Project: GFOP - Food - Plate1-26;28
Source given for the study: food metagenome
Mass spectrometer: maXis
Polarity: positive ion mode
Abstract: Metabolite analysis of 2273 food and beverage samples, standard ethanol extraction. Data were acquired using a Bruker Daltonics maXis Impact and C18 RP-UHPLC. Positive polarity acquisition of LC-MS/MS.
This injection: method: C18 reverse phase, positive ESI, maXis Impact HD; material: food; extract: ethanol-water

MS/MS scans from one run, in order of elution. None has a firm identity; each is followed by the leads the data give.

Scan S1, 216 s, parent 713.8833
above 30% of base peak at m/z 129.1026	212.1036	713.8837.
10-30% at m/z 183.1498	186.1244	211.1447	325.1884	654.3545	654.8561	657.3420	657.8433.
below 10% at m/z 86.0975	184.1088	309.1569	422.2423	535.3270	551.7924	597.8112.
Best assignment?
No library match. No confident formula. Low-mass fragments fit 86.0975 C5H12N+.

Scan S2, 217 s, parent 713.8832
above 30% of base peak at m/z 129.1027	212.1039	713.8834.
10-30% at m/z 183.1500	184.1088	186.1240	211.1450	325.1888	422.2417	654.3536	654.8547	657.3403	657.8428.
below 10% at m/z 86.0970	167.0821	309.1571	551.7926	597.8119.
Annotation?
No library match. No confident formula. Low-mass fragments fit 86.0970 C5H12N+.

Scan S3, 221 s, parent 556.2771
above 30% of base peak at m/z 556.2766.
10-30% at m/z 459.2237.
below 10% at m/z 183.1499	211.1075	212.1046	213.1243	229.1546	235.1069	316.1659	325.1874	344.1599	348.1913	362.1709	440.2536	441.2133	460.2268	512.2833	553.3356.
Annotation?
Best ion formula, uncertain: C26H39N5NaO7+. Estimated probability 0.89.
Peaks: m/z 556.2766 C26H39N5NaO7+ (precursor) | m/z 512.2833 C25H39N5NaO5+ loss of CO2 | m/z 183.1499 C10H19N2O+

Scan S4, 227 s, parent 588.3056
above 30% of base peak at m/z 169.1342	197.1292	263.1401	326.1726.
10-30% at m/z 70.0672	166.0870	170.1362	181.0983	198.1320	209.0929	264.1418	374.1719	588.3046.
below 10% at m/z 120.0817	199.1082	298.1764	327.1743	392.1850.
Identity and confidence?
[M+H]+ of C29H41N5O8; probably CC(C)C(NC(=O)C1CCCN1)C(=O)NC(CCC(=O)O)C(=O)N1CCCC1C(=O)NC(Cc1ccccc1)C(=O)O or a near isomer. This scan alone may not settle the call. Estimated probability 0.71.
Peaks: m/z 588.3046 C29H42N5O8+ (precursor) | m/z 374.1719 C19H24N3O5+ | m/z 209.0929 C10H13N2O3+ | m/z 199.1082 C9H15N2O3+ | m/z 197.1292 C10H17N2O2+ | m/z 181.0983 C9H13N2O2+ | m/z 169.1342 C9H17N2O+ | m/z 166.0870 C9H12NO2+ | m/z 120.0817 C8H10N+
Chance of each structure for C29H41N5O8 [M+H]+: CC(C)C(NC(=O)C1CCCN1)C(=O)NC(CCC(=O)O)C(=O)N1CCCC1C(=O)NC(Cc1ccccc1)C(=O)O, p=71% | something else, p=29%

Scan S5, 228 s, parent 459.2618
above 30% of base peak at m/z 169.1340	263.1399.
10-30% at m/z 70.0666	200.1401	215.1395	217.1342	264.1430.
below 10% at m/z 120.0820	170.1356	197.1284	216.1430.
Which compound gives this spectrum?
Likely formula C24H34N4O5 ([M+H]+, ion C24H35N4O5+). This scan alone may not settle the call. Estimated probability 0.85.
Peaks: m/z 217.1342 C13H17N2O+ | m/z 215.1395 C10H19N2O3+ | m/z 200.1401 C9H18N3O2+ | m/z 197.1284 C10H17N2O2+ | m/z 169.1340 C9H17N2O+ | m/z 70.0666 C4H8N+
Chance of each structure for C24H34N4O5 [M+H]+: CC(C)C(N)C(=O)N1CCCC1C(=O)N1CCCC1C(=O)NC(Cc1ccccc1)C(=O)O (in silico), p=12% | something else, p=88%

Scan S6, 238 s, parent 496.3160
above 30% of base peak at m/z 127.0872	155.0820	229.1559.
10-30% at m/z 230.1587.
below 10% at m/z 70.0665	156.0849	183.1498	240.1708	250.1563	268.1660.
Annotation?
Best ion formula, uncertain: C24H42N5O6+. Estimated probability 0.75.
Peaks: m/z 240.1708 C12H22N3O2+ | m/z 155.0820 C7H11N2O2+ | m/z 127.0872 C6H11N2O+ | m/z 70.0665 C4H8N+

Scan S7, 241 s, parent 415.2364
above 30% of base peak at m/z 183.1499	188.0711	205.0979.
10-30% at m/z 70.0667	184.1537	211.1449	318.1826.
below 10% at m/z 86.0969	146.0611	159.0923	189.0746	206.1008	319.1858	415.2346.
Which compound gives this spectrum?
[M+H]+ of C22H30N4O4; a weak lead is CCC(C)C(NC(=O)C1CCCN1)C(=O)NC(Cc1c[nH]c2ccccc12)C(=O)O or something close to it. Estimated probability 0.52.
Peaks: m/z 415.2346 C22H31N4O4+ (precursor) | m/z 318.1826 C17H24N3O3+ loss of C5H7NO | m/z 211.1449 C11H19N2O2+ | m/z 205.0979 C11H13N2O2+ | m/z 188.0711 C11H10NO2+ | m/z 183.1499 C10H19N2O+ | m/z 159.0923 C10H11N2+ | m/z 146.0611 C9H8NO+ | m/z 86.0969 C5H12N+ | m/z 70.0667 C4H8N+
Chance of each structure for C22H30N4O4 [M+H]+: CC(C)CC(NC(=O)C1CCCN1)C(=O)NC(Cc1c[nH]c2ccccc12)C(=O)O, p=23% | CCC(C)C(NC(=O)C1CCCN1)C(=O)NC(Cc1c[nH]c2ccccc12)C(=O)O, p=10% | something else, p=67%

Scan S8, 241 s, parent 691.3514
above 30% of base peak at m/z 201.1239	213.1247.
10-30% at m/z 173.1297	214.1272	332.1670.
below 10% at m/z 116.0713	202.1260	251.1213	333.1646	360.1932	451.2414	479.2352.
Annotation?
Likely formula C33H50N6O8S ([M+H]+, ion C33H51N6O8S+). Estimated probability 0.88.
Peaks: m/z 201.1239 C9H17N2O3+ | m/z 173.1297 C8H17N2O2+
Chance of each structure for C33H50N6O8S [M+H]+: CSCCC(NC(=O)C(NC(=O)C(N)C(C)O)C(C)C)C(=O)NC(Cc1ccccc1)C(=O)N1CCCC1C(=O)N1CCCC1C(=O)O (in silico), p=15% | something else, p=85%

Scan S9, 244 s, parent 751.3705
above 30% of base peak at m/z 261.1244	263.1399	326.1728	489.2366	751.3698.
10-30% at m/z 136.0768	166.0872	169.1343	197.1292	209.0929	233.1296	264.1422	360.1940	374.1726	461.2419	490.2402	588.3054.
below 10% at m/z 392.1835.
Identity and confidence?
[M+H]+ of C38H50N6O10; probably CC(C)C(NC(=O)C1CCCN1C(=O)C(N)Cc1ccc(O)cc1)C(=O)NC(CCC(=O)O)C(=O)N1CCCC1C(=O)NC(Cc1ccccc1)C(=O)O or a near isomer. Estimated probability 0.75.
Peaks: m/z 751.3698 C38H51N6O10+ (precursor) | m/z 209.0929 C10H13N2O3+ | m/z 197.1292 C10H17N2O2+ | m/z 169.1343 C9H17N2O+ | m/z 166.0872 C9H12NO2+ | m/z 136.0768 C8H10NO+
Chance of each structure for C38H50N6O10 [M+H]+: CC(C)C(NC(=O)C1CCCN1C(=O)C(N)Cc1ccc(O)cc1)C(=O)NC(CCC(=O)O)C(=O)N1CCCC1C(=O)NC(Cc1ccccc1)C(=O)O, p=75% | something else, p=25%

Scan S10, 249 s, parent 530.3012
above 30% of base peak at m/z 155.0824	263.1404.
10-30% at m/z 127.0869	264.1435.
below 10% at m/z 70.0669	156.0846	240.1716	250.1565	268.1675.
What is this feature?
The ion is C27H40N5O6+. Class: Polypeptides. This scan alone may not settle the call. Estimated probability 0.95.
Peaks: m/z 155.0824 C7H11N2O2+ | m/z 127.0869 C6H11N2O+ | m/z 70.0669 C4H8N+

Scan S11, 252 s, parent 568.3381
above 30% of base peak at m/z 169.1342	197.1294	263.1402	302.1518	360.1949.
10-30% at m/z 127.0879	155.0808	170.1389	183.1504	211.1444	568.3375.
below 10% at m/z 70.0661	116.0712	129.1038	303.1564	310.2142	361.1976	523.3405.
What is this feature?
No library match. No confident formula. Low-mass fragments fit 129.1038 C6H13N2O+, 116.0712 C5H10NO2+, 70.0661 C4H8N+.

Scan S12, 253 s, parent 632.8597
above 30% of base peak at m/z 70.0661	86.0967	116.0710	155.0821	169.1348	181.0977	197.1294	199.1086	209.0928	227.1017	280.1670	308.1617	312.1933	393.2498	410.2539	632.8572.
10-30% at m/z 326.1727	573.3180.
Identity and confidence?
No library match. No confident formula. Low-mass fragments fit 116.0710 C5H10NO2+, 86.0967 C5H12N+, 70.0661 C4H8N+.

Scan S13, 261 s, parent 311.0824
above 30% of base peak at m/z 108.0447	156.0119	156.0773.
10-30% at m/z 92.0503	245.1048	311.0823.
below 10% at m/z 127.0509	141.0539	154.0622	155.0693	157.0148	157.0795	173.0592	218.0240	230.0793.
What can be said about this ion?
[M+H]+ of C12H14N4O4S, probably Sulfadimethoxine, COc1cc(NS(=O)(=O)c2ccc(N)cc2)nc(OC)n1. Estimated probability 0.79.
Peaks: m/z 311.0823 C12H15N4O4S+ (precursor) | m/z 245.1048 C12H13N4O2+ loss of H2O2S | m/z 218.0240 C6H8N3O4S+ from *S(=O)(=O)Nc1cc(OC)nc(OC)n1 | m/z 156.0773 C6H10N3O2+ from *Nc1cc(OC)nc(OC)n1 | m/z 156.0119 C6H6NO2S+ from *S(=O)(=O)c1ccc(N)cc1 | m/z 155.0693 C8H11O3+ | m/z 108.0447 C6H6NO+ | m/z 92.0503 C6H6N+ from *c1ccc(N)cc1
Chance of each structure for C12H14N4O4S [M+H]+: Sulfadimethoxine, COc1cc(NS(=O)(=O)c2ccc(N)cc2)nc(OC)n1, p=79% | sulphamoprine, COc1cc(OC)nc(NS(=O)(=O)c2ccc(N)cc2)n1, p=9% | Sulfadoxine, COc1ncnc(NS(=O)(=O)c2ccc(N)cc2)c1OC, p=5% | something else, p=7%

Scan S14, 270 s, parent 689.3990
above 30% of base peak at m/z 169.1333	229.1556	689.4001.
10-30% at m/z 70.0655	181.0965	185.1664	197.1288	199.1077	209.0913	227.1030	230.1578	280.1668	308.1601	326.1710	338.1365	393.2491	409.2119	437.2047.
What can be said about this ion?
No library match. No confident formula. Low-mass fragments fit 70.0655 C4H8N+.

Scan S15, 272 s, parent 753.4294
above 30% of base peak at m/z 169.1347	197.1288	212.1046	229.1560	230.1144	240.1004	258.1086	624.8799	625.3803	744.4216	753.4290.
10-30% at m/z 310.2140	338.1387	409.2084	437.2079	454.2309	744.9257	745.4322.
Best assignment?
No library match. No confident formula.

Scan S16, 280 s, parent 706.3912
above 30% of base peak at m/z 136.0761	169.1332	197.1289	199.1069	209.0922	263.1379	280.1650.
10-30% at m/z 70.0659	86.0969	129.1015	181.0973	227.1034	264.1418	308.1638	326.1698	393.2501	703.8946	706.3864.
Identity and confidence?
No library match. No confident formula. Low-mass fragments fit 86.0969 C5H12N+, 70.0659 C4H8N+.

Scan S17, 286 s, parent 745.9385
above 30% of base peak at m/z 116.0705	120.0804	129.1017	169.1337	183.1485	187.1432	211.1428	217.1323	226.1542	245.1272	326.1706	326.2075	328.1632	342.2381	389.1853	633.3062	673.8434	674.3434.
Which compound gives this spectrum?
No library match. No confident formula. Low-mass fragments fit 116.0705 C5H10NO2+.

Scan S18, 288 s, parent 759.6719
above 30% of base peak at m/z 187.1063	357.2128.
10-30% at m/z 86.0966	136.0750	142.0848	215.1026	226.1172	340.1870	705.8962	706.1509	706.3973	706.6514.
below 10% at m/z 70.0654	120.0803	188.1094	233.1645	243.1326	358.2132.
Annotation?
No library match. No confident formula. Low-mass fragments fit 86.0966 C5H12N+, 70.0654 C4H8N+.

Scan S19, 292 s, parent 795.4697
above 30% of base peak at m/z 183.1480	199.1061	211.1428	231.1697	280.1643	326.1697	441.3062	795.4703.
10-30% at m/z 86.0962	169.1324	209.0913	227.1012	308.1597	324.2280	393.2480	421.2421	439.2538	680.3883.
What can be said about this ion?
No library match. No confident formula. Low-mass fragments fit 86.0962 C5H12N+.

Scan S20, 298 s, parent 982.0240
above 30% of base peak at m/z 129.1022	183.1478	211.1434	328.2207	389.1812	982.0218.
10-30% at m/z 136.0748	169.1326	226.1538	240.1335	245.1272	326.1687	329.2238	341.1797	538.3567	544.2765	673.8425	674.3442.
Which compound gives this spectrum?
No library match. No confident formula.

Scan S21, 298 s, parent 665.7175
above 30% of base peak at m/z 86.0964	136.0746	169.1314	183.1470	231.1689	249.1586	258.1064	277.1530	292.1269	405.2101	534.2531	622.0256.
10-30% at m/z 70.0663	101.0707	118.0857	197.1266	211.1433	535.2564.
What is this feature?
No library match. No confident formula. Low-mass fragments fit 118.0857 C5H12NO2+, 101.0707 C4H9N2O+, 86.0964 C5H12N+, 70.0663 C4H8N+.

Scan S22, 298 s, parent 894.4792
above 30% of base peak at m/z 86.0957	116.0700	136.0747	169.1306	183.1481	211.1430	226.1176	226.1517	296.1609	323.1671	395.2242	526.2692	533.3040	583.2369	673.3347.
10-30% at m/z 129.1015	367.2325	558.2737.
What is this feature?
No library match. No confident formula. Low-mass fragments fit 116.0700 C5H10NO2+, 86.0957 C5H12N+.

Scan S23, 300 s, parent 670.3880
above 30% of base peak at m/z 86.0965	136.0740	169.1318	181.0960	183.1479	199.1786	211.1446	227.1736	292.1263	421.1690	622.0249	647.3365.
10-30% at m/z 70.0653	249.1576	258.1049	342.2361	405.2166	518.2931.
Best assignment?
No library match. No confident formula. Low-mass fragments fit 86.0965 C5H12N+, 70.0653 C4H8N+.

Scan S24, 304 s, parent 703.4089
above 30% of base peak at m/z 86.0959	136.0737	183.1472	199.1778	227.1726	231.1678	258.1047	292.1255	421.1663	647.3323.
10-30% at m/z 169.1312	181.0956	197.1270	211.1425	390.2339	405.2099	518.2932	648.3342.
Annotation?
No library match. No confident formula. Low-mass fragments fit 86.0959 C5H12N+.

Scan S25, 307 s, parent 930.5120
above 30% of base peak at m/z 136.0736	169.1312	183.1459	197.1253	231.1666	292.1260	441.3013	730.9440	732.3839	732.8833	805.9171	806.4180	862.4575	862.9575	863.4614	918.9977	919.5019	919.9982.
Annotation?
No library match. No confident formula.
